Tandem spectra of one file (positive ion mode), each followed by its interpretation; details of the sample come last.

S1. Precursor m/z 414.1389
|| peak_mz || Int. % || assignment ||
|| 243.1017 || 22 || C15H15O3+ (loss of C3H9NO7) ||
|| 287.0919 || 26 || C16H15O5+ (loss of C2H9NO5) ||
|| 287.1275 || 23 || C17H19O4+ (loss of CH5NO6) ||
|| 297.1123 || 20 ||  ||
|| 305.1034 || 22 ||  ||
|| 315.0868 || 32 || C17H15O6+ (loss of CH9NO4) ||
|| 315.1230 || 45 ||  ||
|| 333.0975 || 56 || C17H17O7+ (loss of CH7NO3) ||
|| 333.1342 || 41 ||  ||
|| 343.0811 || 22 || C18H15O7+ (loss of H9NO3) ||
|| 343.1182 || 38 ||  ||
|| 351.1084 || 41 || C17H19O8+ (loss of CH5NO2) ||
|| 361.0919 || 52 || C18H17O8+ (loss of 2 H2O + NH3) ||
|| 361.1295 || 61 ||  ||
|| 379.1028 || 100 || C18H19O9+ (loss of H2O + NH3) ||
|| 379.1415 || 63 ||  ||
|| 397.1064 || 53 ||  ||
|| 397.1535 || 35 ||  ||
Result: C18H24NO10+; most likely C18H20O10 as [M+NH4]+. No structure assigned. (p = 0.90). RT 168 s.

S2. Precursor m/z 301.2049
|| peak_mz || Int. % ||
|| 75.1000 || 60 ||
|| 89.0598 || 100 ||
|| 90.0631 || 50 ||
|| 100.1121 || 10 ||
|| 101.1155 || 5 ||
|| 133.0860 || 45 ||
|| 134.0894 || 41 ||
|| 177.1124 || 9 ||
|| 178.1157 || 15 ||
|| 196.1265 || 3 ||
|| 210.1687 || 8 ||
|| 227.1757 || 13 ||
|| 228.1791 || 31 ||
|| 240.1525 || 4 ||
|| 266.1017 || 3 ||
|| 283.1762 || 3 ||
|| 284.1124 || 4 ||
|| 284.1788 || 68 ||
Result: Tentative composition C12H30NO7+. The selected precursor is its M+1 isotope peak. RT 163 s.

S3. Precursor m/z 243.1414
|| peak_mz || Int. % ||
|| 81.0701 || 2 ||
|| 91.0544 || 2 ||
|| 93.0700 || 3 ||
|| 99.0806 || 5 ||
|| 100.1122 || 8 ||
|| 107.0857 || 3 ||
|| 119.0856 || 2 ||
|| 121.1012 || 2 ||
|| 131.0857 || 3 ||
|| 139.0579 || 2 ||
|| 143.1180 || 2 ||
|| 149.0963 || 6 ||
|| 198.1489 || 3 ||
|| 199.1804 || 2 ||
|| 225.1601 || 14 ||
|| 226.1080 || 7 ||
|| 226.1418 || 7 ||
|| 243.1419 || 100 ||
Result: Low-mass fragments fit 143.1180 C7H15N2O+, 121.1012 C9H13+, 107.0857 C8H11+, 99.0806 C6H11O+, 93.0700 C7H9+, 81.0701 C6H9+. Formula: undetermined. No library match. RT 160 s.

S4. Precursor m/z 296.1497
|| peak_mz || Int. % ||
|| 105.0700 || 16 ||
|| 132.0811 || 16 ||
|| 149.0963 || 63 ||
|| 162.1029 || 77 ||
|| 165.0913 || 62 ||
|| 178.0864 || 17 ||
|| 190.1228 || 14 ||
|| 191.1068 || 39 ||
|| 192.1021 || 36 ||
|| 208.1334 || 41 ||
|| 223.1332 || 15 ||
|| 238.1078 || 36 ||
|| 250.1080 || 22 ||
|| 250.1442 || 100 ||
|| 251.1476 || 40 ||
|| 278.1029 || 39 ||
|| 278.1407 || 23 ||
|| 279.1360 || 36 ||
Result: Neutral losses: CH2O2 to 250.1442, C2H6O to 250.1080. Low-mass fragments fit 165.0913 C10H13O2+, 162.1029 C9H12N3+, 149.0963 C10H13O+, 132.0811 C9H10N+, 105.0700 C8H9+. Formula: undetermined. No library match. RT 189 s.

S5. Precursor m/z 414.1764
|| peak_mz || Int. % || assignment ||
|| 287.0921 || 32 || C16H15O5+ (loss of C3H13NO4) ||
|| 287.1278 || 32 || C17H19O4+ (loss of C2H9NO5) ||
|| 297.1125 || 29 || C18H17O4+ (loss of CH11NO5) ||
|| 305.1025 || 28 || C16H17O6+ (loss of C3H11NO3) ||
|| 315.0868 || 36 || C17H15O6+ (loss of C2H13NO3) ||
|| 315.1231 || 65 || C18H19O5+ (loss of CH9NO4) ||
|| 333.0970 || 65 || C17H17O7+ (loss of C2H11NO2) ||
|| 333.1344 || 57 || C18H21O6+ (loss of CH7NO3) ||
|| 343.1182 || 43 || C19H19O6+ (loss of H9NO3) ||
|| 351.1079 || 49 || C17H19O8+ (loss of C2H9NO) ||
|| 351.1450 || 28 || C18H23O7+ (loss of CH5NO2) ||
|| 361.0914 || 49 ||  ||
|| 361.1290 || 90 || C19H21O7+ (loss of 2 H2O + NH3) ||
|| 379.1028 || 98 ||  ||
|| 379.1407 || 100 ||  ||
|| 397.1144 || 51 ||  ||
|| 397.1612 || 43 ||  ||
|| 414.1822 || 40 ||  ||
Result: C19H28NO9+; most likely C19H24O9 as [M+NH4]+. No structure assigned. (p = 0.96). RT 183 s.

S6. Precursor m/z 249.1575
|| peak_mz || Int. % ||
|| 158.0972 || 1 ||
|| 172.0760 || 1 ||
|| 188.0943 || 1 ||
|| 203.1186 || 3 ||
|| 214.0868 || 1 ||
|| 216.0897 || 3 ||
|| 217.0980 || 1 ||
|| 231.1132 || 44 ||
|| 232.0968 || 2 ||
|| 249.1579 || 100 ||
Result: Ion formula C12H22N2NaO2+; adduct and structure open. This ion alone may not settle the call. RT 162 s.

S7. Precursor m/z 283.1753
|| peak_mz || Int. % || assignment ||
|| 87.0443 || 2 ||  ||
|| 89.0599 || 100 || C4H9O2+ (piece *CCOCCO) ||
|| 133.0659 || 2 ||  ||
|| 133.0861 || 48 || C6H13O3+ (piece *CCOCCOCCO) ||
|| 176.1071 || 2 ||  ||
|| 177.0908 || 2 ||  ||
|| 177.1125 || 8 || C8H17O4+ (piece *CCOCCOCCOCCO) ||
|| 192.1021 || 3 ||  ||
|| 195.1249 || 2 ||  ||
|| 220.0975 || 4 ||  ||
|| 237.1249 || 4 ||  ||
|| 238.1085 || 4 ||  ||
|| 239.1499 || 2 ||  ||
|| 248.0919 || 2 ||  ||
|| 265.1187 || 7 ||  ||
|| 265.1551 || 2 ||  ||
|| 266.1030 || 8 ||  ||
|| 283.1713 || 25 ||  ||
Result: [M+H]+ of C12H26O7, probably Hexaethylene glycol, OCCOCCOCCOCCOCCOCCO. (p = 0.83). RT 154 s.
Chance of each structure for C12H26O7 [M+H]+: Hexaethylene glycol, OCCOCCOCCOCCOCCOCCO, p=0.83; something else, p=0.17

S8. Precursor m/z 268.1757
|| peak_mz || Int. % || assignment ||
|| 89.0599 || 11 || C4H9O2+ (loss of C7H17NO4) ||
|| 101.0598 || 13 || C5H9O2+ (loss of C6H17NO4) ||
|| 103.0391 || 100 || C4H7O3+ (loss of C7H19NO3) ||
|| 147.0654 || 17 || C6H11O4+ (loss of C5H15NO2) ||
|| 162.0911 || 9 ||  ||
|| 204.1021 || 13 ||  ||
|| 206.1179 || 9 ||  ||
|| 208.1329 || 11 ||  ||
|| 222.1127 || 13 ||  ||
|| 222.1475 || 10 ||  ||
|| 223.1188 || 55 || C9H19O6+ (loss of C2H7N) ||
|| 224.1648 || 9 ||  ||
|| 232.0964 || 11 ||  ||
|| 250.0713 || 34 ||  ||
|| 250.1076 || 39 ||  ||
|| 250.1430 || 10 ||  ||
|| 250.1791 || 12 ||  ||
|| 251.1392 || 18 ||  ||
Result: C11H26NO6+; most likely C11H22O6 as [M+NH4]+. No structure assigned. (p = 0.87). RT 157 s.

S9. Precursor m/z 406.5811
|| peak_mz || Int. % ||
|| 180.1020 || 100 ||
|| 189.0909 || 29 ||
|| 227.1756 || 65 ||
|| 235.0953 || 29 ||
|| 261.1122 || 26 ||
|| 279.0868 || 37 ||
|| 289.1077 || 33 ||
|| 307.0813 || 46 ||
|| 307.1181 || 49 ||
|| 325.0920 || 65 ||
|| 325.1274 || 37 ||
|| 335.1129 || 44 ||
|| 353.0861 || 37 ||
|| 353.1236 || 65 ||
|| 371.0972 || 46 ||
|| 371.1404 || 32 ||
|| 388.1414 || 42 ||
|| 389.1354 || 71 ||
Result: Formula: undetermined. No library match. RT 172 s.

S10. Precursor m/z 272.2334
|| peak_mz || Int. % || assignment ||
|| 83.0857 || 10 || C6H11+ (loss of C8H19N3O2) ||
|| 100.0758 || 2 ||  ||
|| 100.1122 || 45 || C6H14N+ (loss of C8H16N2O2) ||
|| 111.0442 || 2 ||  ||
|| 128.0707 || 2 ||  ||
|| 128.1071 || 26 || C7H14NO+ (loss of C7H16N2O) ||
|| 145.1338 || 4 || C7H17N2O+ (loss of C7H13NO) ||
|| 204.1234 || 2 ||  ||
|| 208.0968 || 2 ||  ||
|| 209.1651 || 26 || C12H21N2O+ (loss of C2H9NO) ||
|| 226.1081 || 1 ||  ||
|| 227.1757 || 100 || C12H23N2O2+ (loss of C2H7N) ||
|| 237.0757 || 2 ||  ||
|| 237.1120 || 3 ||  ||
|| 254.1028 || 2 ||  ||
|| 255.0854 || 2 ||  ||
|| 255.1289 || 2 ||  ||
|| 255.1706 || 25 ||  ||
Result: Tentative composition C14H30N3O2+. This spectrum alone may not be enough to confirm it. (p = 0.53). RT 175 s.

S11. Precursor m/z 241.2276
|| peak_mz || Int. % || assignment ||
|| 88.0759 || 100 || C4H10NO+ (loss of C10H19N) ||
|| 100.1123 || 6 || C6H14N+ (loss of C8H15NO) ||
|| 102.0915 || 34 || C5H12NO+ (loss of C9H17N) ||
|| 124.0759 || 8 || C7H10NO+ (loss of C7H19N) ||
|| 130.0865 || 10 ||  ||
|| 135.0806 || 6 ||  ||
|| 156.1385 || 28 || C9H18NO+ (loss of C5H11N) ||
|| 170.1541 || 57 || C10H20NO+ (loss of C4H9N) ||
|| 172.1572 || 10 ||  ||
|| 173.1651 || 13 || C9H21N2O+ (loss of C5H8) ||
|| 177.0908 || 6 ||  ||
|| 182.0814 || 9 ||  ||
|| 196.0969 || 10 ||  ||
|| 209.0928 || 10 ||  ||
|| 223.1466 || 6 ||  ||
|| 224.0922 || 10 ||  ||
|| 224.1277 || 7 ||  ||
|| 241.2275 || 36 || C14H29N2O+ precursor ||
Result: Ion formula C14H29N2O+; adduct and structure open. This scan alone may not settle the call. (p = 0.91). RT 174 s.

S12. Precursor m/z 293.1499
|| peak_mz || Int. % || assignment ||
|| 124.0760 || 5 || C7H10NO+ (loss of C8H11NO3) ||
|| 138.0916 || 4 || C8H12NO+ (loss of C7H9NO3) ||
|| 150.0916 || 4 || C9H12NO+ (loss of C6H9NO3) ||
|| 230.1173 || 4 || C14H16NO2+ (loss of CH5NO2) ||
|| 231.1500 || 8 || C14H19N2O+ (loss of CH2O3) ||
|| 233.1296 || 12 || C13H17N2O2+ (loss of C2H4O2) ||
|| 234.1124 || 4 || C13H16NO3+ (loss of C2H5NO) ||
|| 243.1138 || 4 || C14H15N2O2+ (loss of CH6O2) ||
|| 247.1075 || 4 || C13H15N2O3+ (loss of C2H6O) ||
|| 247.1457 || 5 ||  ||
|| 248.1277 || 4 || C14H18NO3+ (loss of CH3NO) ||
|| 257.1296 || 4 || C15H17N2O2+ (loss of 2 H2O) ||
|| 258.1118 || 4 || C15H16NO3+ (loss of H2O + NH3) ||
|| 261.1238 || 12 || C14H17N2O3+ (loss of CH4O) ||
|| 275.1028 || 12 ||  ||
|| 275.1392 || 35 || C15H19N2O3+ (loss of H2O) ||
|| 276.1240 || 10 || C15H18NO4+ (loss of NH3) ||
|| 293.1505 || 100 || C15H21N2O4+ precursor ||
Result: C15H21N2O4+; most likely C15H20N2O4 as [M+H]+. No structure assigned. (p = 0.72). RT 188 s.
Chance of each structure for C15H20N2O4 [M+H]+: Epiderstatin, CC1CC(C)C(O)=NC1=CC(=O)CC1CC(=O)N=C(O)C1, p=0.07; Bripiodionen, CC(C)C1OC(=C2C(=O)C(CC(N)=O)N=C2O)C=CC1C, p=0.06; something else, p=0.87

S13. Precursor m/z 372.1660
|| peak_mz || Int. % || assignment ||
|| 87.0442 || 14 || C4H7O2+ ||
|| 89.0599 || 16 || C4H9O2+ ||
|| 103.0391 || 100 || C4H7O3+ ||
|| 103.0754 || 10 || C5H11O2+ ||
|| 133.0861 || 13 || C6H13O3+ ||
|| 147.0654 || 15 || C6H11O4+ ||
|| 191.0916 || 6 || C8H15O5+ (loss of C9H11NO3) ||
|| 235.1182 || 6 || C10H19O6+ (loss of C7H7NO2) ||
|| 273.1129 || 8 || C16H17O4+ (loss of CH9NO4) ||
|| 279.1443 || 16 || C12H23O7+ (loss of C5H3NO) ||
|| 291.0874 || 6 || C15H15O6+ (loss of C2H11NO2) ||
|| 291.1234 || 8 || C16H19O5+ (loss of CH7NO3) ||
|| 309.1011 || 6 ||  ||
|| 309.1607 || 6 ||  ||
|| 319.1189 || 11 || C17H19O6+ (loss of 2 H2O + NH3) ||
|| 337.0926 || 10 ||  ||
|| 337.1298 || 14 ||  ||
|| 355.1425 || 7 ||  ||
Result: C17H26NO8+; most likely C17H22O8 as [M+NH4]+. No structure assigned. This scan alone may not settle the call. (p = 0.73). RT 184 s.

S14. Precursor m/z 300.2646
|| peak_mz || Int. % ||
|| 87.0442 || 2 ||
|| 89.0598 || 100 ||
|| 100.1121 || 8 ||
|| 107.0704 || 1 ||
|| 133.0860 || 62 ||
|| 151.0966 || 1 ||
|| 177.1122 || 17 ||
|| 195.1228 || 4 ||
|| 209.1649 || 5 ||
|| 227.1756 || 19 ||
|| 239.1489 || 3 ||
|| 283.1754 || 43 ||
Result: Low-mass fragments fit 100.1121 C6H14N+, 89.0598 C4H9O2+. Often a marker: 89.0598 (polyethylene glycol unit); isomers are possible. Formula: undetermined. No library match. RT 164 s.

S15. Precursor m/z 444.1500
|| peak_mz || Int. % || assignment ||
|| 129.1023 || 24 ||  ||
|| 271.0971 || 23 || C16H15O4+ (loss of C3H11NO7) ||
|| 299.0916 || 27 || C17H15O5+ (loss of C2H11NO6) ||
|| 301.1071 || 25 || C17H17O5+ (loss of C2H9NO6) ||
|| 317.1024 || 42 || C17H17O6+ (loss of C2H9NO5) ||
|| 327.1231 || 28 ||  ||
|| 345.0973 || 57 || C18H17O7+ (loss of CH9NO4) ||
|| 345.1343 || 34 ||  ||
|| 363.1077 || 66 || C18H19O8+ (loss of CH7NO3) ||
|| 363.1458 || 22 ||  ||
|| 373.0876 || 29 ||  ||
|| 373.1310 || 39 ||  ||
|| 381.1182 || 42 || C18H21O9+ (loss of CH5NO2) ||
|| 391.1024 || 85 || C19H19O9+ (loss of 2 H2O + NH3) ||
|| 391.1407 || 38 ||  ||
|| 409.1086 || 100 ||  ||
|| 409.1541 || 29 ||  ||
|| 427.1187 || 34 ||  ||
Result: C19H26NO11+; most likely C19H22O11 as [M+NH4]+. No structure assigned. (p = 0.97). RT 166 s.

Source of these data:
Source given for the study: Ocean Environmental Samples
Acquired on: Q Exactive
Study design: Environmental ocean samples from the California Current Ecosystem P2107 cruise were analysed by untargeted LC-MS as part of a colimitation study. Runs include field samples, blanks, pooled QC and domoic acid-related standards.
Sample: method: Q Exactive
Dataset: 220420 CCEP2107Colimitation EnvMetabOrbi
